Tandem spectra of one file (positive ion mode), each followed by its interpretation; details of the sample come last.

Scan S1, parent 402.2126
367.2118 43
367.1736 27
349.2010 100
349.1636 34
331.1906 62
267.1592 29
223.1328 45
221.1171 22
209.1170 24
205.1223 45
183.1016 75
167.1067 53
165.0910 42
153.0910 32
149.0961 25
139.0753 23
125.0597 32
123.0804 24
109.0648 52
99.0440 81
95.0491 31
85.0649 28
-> C19H32NO8+; most likely C19H28O8 as [M+NH4]+. No structure assigned. (p = 0.78). Retention time: 5.6 min.
Peak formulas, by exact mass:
85.0649: C5H9O+
95.0491: C6H7O+
99.0440: C5H7O2+
109.0648: C7H9O+
205.1223: C13H17O2+
209.1170: C12H17O3+
221.1171: C13H17O3+
223.1328: C13H19O3+
267.1592: C15H23O4+
349.1636: C19H25O6+ (loss of 2 H2O + NH3)

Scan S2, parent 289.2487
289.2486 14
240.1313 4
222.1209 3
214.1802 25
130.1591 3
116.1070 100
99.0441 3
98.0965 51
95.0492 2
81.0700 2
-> C15H33N2O3+; most likely C15H32N2O3 as [M+H]+. No structure assigned. (p = 0.85). Retention time: 6.8 min.
Peak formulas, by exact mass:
98.0965: C6H12N+
116.1070: C6H14NO+
214.1802: C12H24NO2+ (loss of C3H9NO)
289.2486: precursor

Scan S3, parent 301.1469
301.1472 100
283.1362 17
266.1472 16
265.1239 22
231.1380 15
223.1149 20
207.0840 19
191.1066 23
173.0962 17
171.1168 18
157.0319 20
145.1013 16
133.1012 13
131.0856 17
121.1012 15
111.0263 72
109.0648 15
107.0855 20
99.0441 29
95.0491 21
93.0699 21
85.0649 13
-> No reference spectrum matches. Ranked ion formulas (unconfirmed): C15H25O4S+, score 0.89. If C15H25O4S+: peaks explained: 283.1362 C15H23O3S+, 231.1380 C15H19O2+, 223.1149 C13H19OS+, 207.0840 C12H15OS+, 191.1066 C12H15O2+, 173.0962 C12H13O+, 171.1168 C13H15+, 157.0319 C7H9O2S+, 131.0856 C10H11+, 111.0263 C6H7S+, 109.0648 C7H9O+, 107.0855 C8H11+, 99.0441 C5H7O2+, 95.0491 C6H7O+, 93.0699 C7H9+, 85.0649 C5H9O+. Losses from the precursor: H2O to 283.1362. Retention time: 4.8 min.

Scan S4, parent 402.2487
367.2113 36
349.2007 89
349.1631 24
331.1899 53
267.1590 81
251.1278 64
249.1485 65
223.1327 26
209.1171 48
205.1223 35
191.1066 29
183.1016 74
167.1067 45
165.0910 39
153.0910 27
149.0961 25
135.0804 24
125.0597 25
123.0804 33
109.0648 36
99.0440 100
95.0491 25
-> C20H36NO7+; most likely C20H32O7 as [M+NH4]+. No structure assigned. (p = 0.84). Retention time: 5.8 min.
Peak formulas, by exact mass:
95.0491: C6H7O+
99.0440: C5H7O2+
109.0648: C7H9O+
191.1066: C12H15O2+
205.1223: C13H17O2+
209.1171: C12H17O3+
223.1327: C13H19O3+
267.1590: C15H23O4+
331.1899: C20H27O4+ (loss of H9NO3)
349.2007: C20H29O5+ (loss of 2 H2O + NH3)
367.2113: C20H31O6+ (loss of H2O + NH3)

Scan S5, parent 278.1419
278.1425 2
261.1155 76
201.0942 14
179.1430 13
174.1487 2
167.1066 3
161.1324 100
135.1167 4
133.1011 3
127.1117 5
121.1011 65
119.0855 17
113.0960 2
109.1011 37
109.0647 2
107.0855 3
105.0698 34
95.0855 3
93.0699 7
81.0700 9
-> C12H24NO4S+; most likely C12H20O4S as [M+NH4]+. No structure assigned. (p = 0.87). Retention time: 5.4 min.
Peak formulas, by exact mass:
81.0700: C6H9+
93.0699: C7H9+
105.0698: C8H9+
109.1011: C8H13+
119.0855: C9H11+
127.1117: C8H15O+
135.1167: C10H15+
179.1430: C12H19O+ (loss of H5NO3S)
201.0942: C10H17O2S+ (loss of C2H7NO2)
261.1155: C12H21O4S+ (loss of NH3)
278.1425: precursor

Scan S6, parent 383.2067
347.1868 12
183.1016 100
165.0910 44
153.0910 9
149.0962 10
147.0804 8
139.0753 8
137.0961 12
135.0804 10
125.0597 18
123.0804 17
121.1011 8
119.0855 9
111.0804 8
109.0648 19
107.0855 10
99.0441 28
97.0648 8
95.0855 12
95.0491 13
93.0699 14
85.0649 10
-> Ion formula probably C20H31O7+. (p = 0.79). Retention time: 6.3 min.
Peak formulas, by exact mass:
85.0649: C5H9O+
93.0699: C7H9+
95.0491: C6H7O+
95.0855: C7H11+
97.0648: C6H9O+
99.0441: C5H7O2+
107.0855: C8H11+
109.0648: C7H9O+
111.0804: C7H11O+
119.0855: C9H11+
147.0804: C10H11O+

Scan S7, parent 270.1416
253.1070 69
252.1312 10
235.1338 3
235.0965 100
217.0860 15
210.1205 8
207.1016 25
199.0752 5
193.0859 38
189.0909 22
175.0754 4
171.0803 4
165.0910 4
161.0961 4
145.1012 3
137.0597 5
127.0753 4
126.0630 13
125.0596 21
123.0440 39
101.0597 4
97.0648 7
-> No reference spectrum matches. No formula scored well. Losses from the precursor: H2O to 252.1312. Fragments with one fitting formula: 97.0648 C6H9O+. Retention time: 5.4 min.

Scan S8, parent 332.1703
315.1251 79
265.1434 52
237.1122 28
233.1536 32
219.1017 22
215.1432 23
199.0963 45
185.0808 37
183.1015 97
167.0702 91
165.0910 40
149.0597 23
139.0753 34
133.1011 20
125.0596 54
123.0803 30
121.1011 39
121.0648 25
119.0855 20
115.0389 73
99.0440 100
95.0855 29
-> Ion formula probably C15H26NO7+. (p = 0.81). Retention time: 5.9 min.
Peak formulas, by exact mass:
95.0855: C7H11+
99.0440: C5H7O2+
115.0389: C5H7O3+
119.0855: C9H11+
149.0597: C9H9O2+
167.0702: C9H11O3+
185.0808: C9H13O4+
199.0963: C10H15O4+
219.1017: C13H15O3+
237.1122: C13H17O4+ (loss of C2H9NO3)

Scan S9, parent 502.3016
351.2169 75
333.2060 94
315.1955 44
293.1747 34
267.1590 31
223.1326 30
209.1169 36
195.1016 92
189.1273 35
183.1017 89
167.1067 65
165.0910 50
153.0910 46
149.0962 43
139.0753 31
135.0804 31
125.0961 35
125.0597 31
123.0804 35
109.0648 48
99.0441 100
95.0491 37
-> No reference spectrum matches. No formula scored well. Fragments with one fitting formula: 109.0648 C7H9O+, 99.0441 C5H7O2+, 95.0491 C6H7O+. Retention time: 6.4 min.

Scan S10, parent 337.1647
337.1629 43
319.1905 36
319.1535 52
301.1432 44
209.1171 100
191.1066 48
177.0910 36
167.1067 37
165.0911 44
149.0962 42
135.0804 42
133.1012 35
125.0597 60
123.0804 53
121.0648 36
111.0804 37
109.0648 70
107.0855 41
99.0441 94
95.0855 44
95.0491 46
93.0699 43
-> The ion is C18H25O6+. A better scan would help confirm this. (p = 0.91). Retention time: 5.9 min.
Peak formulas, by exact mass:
93.0699: C7H9+
95.0491: C6H7O+
95.0855: C7H11+
99.0441: C5H7O2+
107.0855: C8H11+
109.0648: C7H9O+
111.0804: C7H11O+
177.0910: C11H13O2+
191.1066: C12H15O2+
209.1171: C12H17O3+
301.1432: C18H21O4+ (loss of 2 H2O)
319.1535: C18H23O5+ (loss of H2O)
337.1629: precursor

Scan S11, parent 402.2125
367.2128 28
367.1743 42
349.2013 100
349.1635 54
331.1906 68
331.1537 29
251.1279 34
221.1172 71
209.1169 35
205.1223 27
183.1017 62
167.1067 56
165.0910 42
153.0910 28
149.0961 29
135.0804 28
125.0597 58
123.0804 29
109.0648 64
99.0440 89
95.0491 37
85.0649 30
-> C19H32NO8+; most likely C19H28O8 as [M+NH4]+. No structure assigned. (p = 0.78). Retention time: 5.1 min.
Peak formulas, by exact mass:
85.0649: C5H9O+
95.0491: C6H7O+
99.0440: C5H7O2+
109.0648: C7H9O+
205.1223: C13H17O2+
209.1169: C12H17O3+
221.1172: C13H17O3+
251.1279: C14H19O4+
331.1537: C19H23O5+ (loss of H9NO3)
367.1743: C19H27O7+ (loss of H2O + NH3)

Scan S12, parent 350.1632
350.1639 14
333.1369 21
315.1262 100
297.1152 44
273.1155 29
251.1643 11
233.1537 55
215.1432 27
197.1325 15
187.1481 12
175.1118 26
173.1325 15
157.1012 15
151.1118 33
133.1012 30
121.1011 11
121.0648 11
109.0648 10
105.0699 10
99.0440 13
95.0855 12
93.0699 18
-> Ion formula probably C15H28NO6S+. (p = 0.75). Retention time: 4.8 min.
Peak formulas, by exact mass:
93.0699: C7H9+
95.0855: C7H11+
99.0440: C5H7O2+
105.0699: C8H9+
109.0648: C7H9O+
151.1118: C10H15O+
157.1012: C12H13+
173.1325: C13H17+
175.1118: C12H15O+
187.1481: C14H19+
251.1643: C15H23O3+ (loss of H5NO3S)
273.1155: C13H21O4S+ (loss of C2H7NO2)
297.1152: C15H21O4S+ (loss of 2 H2O + NH3)
315.1262: C15H23O5S+ (loss of H2O + NH3)
333.1369: C15H25O6S+ (loss of NH3)
350.1639: precursor

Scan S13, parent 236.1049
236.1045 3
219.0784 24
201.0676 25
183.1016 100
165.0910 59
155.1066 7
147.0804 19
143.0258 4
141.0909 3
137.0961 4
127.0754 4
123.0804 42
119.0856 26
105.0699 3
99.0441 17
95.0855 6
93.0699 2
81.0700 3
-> The ion is C10H19ClNO3+. (p = 0.97). Retention time: 5.9 min.
Peak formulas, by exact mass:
95.0855: C7H11+
99.0441: C5H7O2+
119.0856: C9H11+
143.0258: C7H8ClO+ (loss of C3H11NO2)
155.1066: C9H15O2+ (loss of CH4ClNO)
201.0676: C10H14ClO2+ (loss of H2O + NH3)
219.0784: C10H16ClO3+ (loss of NH3)
236.1045: precursor

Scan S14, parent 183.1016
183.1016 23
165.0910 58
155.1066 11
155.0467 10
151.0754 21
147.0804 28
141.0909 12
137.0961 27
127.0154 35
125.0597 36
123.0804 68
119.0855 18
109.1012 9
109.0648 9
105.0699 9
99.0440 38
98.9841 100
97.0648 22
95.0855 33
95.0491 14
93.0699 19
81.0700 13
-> The ion is C10H15O3+. (p = 1.00). Retention time: 5.4 min.
Peak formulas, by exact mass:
81.0700: C6H9+
93.0699: C7H9+ (loss of C3H6O3)
95.0491: C6H7O+ (loss of C4H8O2)
95.0855: C7H11+ (loss of C3H4O3)
97.0648: C6H9O+ (loss of C4H6O2)
99.0440: C5H7O2+ (loss of C5H8O)
105.0699: C8H9+ (loss of C2H6O3)
109.0648: C7H9O+ (loss of C3H6O2)
109.1012: C8H13+ (loss of C2H2O3)
119.0855: C9H11+ (loss of CH2O2 + H2O)
141.0909: C8H13O2+ (loss of C2H2O)
147.0804: C10H11O+ (loss of 2 H2O)
155.1066: C9H15O2+ (loss of CO)

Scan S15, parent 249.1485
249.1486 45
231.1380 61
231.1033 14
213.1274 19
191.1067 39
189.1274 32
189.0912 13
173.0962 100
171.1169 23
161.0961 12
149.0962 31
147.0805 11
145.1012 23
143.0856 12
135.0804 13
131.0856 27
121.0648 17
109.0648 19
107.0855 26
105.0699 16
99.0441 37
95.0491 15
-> The ion is C15H21O3+. A better scan would help confirm this. (p = 0.98). Retention time: 5.7 min.
Peak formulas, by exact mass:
95.0491: C6H7O+
99.0441: C5H7O2+
105.0699: C8H9+
107.0855: C8H11+
109.0648: C7H9O+
131.0856: C10H11+
143.0856: C11H11+
147.0805: C10H11O+
161.0961: C11H13O+ (loss of C4H8O2)
171.1169: C13H15+ (loss of C2H6O3)
173.0962: C12H13O+ (loss of C3H8O2)
189.0912: C12H13O2+ (loss of C3H8O)
189.1274: C13H17O+ (loss of C2H4O2)
191.1067: C12H15O2+ (loss of C3H6O)
213.1274: C15H17O+ (loss of 2 H2O)
231.1380: C15H19O2+ (loss of H2O)
249.1486: precursor

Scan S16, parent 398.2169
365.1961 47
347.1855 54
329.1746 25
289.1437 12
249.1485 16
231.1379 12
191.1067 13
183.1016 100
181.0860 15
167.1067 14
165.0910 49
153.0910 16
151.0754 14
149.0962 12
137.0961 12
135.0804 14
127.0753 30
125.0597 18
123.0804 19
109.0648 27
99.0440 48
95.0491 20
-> Ion formula probably C20H32NO7+. (p = 0.87). Retention time: 6.0 min.
Peak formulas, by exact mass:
95.0491: C6H7O+
99.0440: C5H7O2+
109.0648: C7H9O+
181.0860: C10H13O3+
191.1067: C12H15O2+
231.1379: C15H19O2+
249.1485: C15H21O3+
289.1437: C17H21O4+

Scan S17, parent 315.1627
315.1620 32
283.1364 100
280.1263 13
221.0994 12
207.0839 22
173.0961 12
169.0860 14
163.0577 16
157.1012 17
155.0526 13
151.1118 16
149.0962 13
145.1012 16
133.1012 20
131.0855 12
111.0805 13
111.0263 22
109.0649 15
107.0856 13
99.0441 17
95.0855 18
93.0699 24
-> Ion formula probably C16H27O4S+. (p = 0.51). Retention time: 5.5 min.
Peak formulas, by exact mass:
93.0699: C7H9+
95.0855: C7H11+
99.0441: C5H7O2+
107.0856: C8H11+
109.0649: C7H9O+
111.0263: C6H7S+
111.0805: C7H11O+
131.0855: C10H11+
151.1118: C10H15O+
155.0526: C8H11OS+
157.1012: C12H13+
163.0577: C10H11S+
169.0860: C9H13O3+
173.0961: C12H13O+
221.0994: C13H17OS+ (loss of C3H10O3)
283.1364: C15H23O3S+ (loss of CH4O)
315.1620: precursor

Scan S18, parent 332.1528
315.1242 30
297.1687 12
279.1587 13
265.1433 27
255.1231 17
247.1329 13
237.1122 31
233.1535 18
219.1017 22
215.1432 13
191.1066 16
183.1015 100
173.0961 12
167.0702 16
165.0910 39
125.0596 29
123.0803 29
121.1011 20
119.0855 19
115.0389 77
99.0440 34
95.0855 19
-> C15H26NO5S+; most likely C15H22O5S as [M+NH4]+. No structure assigned. A better scan would help confirm this. (p = 0.81). Retention time: 5.9 min.
Peak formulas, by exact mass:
95.0855: C7H11+
99.0440: C5H7O2+
115.0389: C5H7O3+
119.0855: C9H11+
167.0702: C9H11O3+
173.0961: C12H13O+
191.1066: C12H15O2+
219.1017: C13H15O3+
233.1535: C15H21O2+ (loss of H5NO3S)
237.1122: C13H17O4+ (loss of C2H9NOS)
247.1329: C15H19O3+ (loss of H7NO2S)
255.1231: C13H19O5+ (loss of C2H7NS)
265.1433: C15H21O4+ (loss of H5NOS)

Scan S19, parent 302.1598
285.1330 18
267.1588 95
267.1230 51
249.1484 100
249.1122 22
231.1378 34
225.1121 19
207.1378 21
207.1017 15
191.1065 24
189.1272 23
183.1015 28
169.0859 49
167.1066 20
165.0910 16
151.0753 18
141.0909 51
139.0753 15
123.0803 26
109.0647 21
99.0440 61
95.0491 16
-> C14H24NO6+; most likely C14H20O6 as [M+NH4]+. No structure assigned. (p = 0.97). Retention time: 5.1 min.
Peak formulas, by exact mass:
95.0491: C6H7O+
99.0440: C5H7O2+
109.0647: C7H9O+
141.0909: C8H13O2+
169.0859: C9H13O3+
189.1272: C13H17O+
191.1065: C12H15O2+
207.1017: C12H15O3+ (loss of C2H9NO3)
207.1378: C13H19O2+ (loss of CH5NO4)
225.1121: C12H17O4+ (loss of C2H7NO2)
249.1122: C14H17O4+ (loss of 2 H2O + NH3)
267.1230: C14H19O5+ (loss of H2O + NH3)
285.1330: C14H21O6+ (loss of NH3)

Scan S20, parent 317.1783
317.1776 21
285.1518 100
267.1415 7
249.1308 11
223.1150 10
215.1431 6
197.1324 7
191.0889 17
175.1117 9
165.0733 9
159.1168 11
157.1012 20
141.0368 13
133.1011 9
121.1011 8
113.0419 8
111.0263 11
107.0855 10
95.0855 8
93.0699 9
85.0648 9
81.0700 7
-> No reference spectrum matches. Ranked ion formulas (unconfirmed): C16H29O4S+, score 0.43. Losses from the precursor: CH4O to 285.1518. Fragments with one fitting formula: 159.1168 C12H15+, 157.1012 C12H13+, 107.0855 C8H11+, 95.0855 C7H11+, 93.0699 C7H9+, 85.0648 C5H9O+, 81.0700 C6H9+. Retention time: 6.3 min.

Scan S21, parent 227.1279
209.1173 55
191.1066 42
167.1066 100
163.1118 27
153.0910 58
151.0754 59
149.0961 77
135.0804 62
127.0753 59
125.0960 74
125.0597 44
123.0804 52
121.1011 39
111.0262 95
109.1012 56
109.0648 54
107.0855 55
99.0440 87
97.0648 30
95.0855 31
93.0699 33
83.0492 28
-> C12H19O4+; most likely C12H18O4 as [M+H]+. No structure assigned. (p = 0.83). Retention time: 4.8 min.
Peak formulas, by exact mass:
83.0492: C5H7O+
93.0699: C7H9+
95.0855: C7H11+
97.0648: C6H9O+
99.0440: C5H7O2+
107.0855: C8H11+
109.0648: C7H9O+
109.1012: C8H13+
163.1118: C11H15O+ (loss of CH2O2 + H2O)
191.1066: C12H15O2+ (loss of 2 H2O)
209.1173: C12H17O3+ (loss of H2O)

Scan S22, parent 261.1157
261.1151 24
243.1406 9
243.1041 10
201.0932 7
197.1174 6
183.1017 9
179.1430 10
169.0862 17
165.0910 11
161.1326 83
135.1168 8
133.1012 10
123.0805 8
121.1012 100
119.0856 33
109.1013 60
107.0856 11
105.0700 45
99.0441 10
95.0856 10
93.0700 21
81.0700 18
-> C12H21O4S+; most likely C12H20O4S as [M+H]+. No structure assigned. (p = 0.72). Retention time: 5.6 min.
Peak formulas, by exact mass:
81.0700: C6H9+
93.0700: C7H9+
95.0856: C7H11+
99.0441: C5H7O2+
105.0700: C8H9+
107.0856: C8H11+
109.1013: C8H13+
119.0856: C9H11+
135.1168: C10H15+
161.1326: C12H17+ (loss of H4O4S)
169.0862: C9H13O3+ (loss of C3H8OS)
179.1430: C12H19O+ (loss of H2O3S)
197.1174: C11H17O3+ (loss of CH4OS)
243.1041: C12H19O3S+ (loss of H2O)
261.1151: precursor

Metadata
Source given for the study: environmental samples
Instrument: Q Exactive
Study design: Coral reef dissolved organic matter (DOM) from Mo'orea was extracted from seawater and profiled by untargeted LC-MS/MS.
Setting: coral reef, Mo'orea
Material: seawater DOM (PPL extract)
Method: Q Exactive LC-MS/MS, PPL extract
Project: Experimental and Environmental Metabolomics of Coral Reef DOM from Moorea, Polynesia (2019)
